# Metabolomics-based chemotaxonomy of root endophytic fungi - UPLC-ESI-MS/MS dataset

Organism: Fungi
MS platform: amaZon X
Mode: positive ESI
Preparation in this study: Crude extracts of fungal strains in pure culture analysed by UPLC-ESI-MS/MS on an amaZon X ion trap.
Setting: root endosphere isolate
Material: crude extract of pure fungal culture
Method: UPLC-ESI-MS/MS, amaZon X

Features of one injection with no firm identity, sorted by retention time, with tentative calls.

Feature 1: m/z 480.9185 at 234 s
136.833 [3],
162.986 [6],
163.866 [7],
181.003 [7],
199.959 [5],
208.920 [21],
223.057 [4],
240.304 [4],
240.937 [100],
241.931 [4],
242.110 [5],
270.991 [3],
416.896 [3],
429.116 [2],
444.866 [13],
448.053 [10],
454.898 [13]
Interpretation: Reads as inorganic or metal-containing ion. Estimated probability 0.65.

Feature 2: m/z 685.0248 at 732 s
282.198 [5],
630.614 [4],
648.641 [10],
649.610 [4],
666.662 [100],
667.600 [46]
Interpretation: Reads as inorganic or metal-containing ion. Estimated probability 0.65.

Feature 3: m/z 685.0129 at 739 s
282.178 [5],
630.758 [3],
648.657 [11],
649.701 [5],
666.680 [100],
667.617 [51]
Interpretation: Reads as inorganic or metal-containing ion. Estimated probability 0.65.

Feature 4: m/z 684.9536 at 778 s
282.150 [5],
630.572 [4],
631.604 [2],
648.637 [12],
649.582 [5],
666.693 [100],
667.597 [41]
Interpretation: Reads as inorganic or metal-containing ion. Estimated probability 0.65.
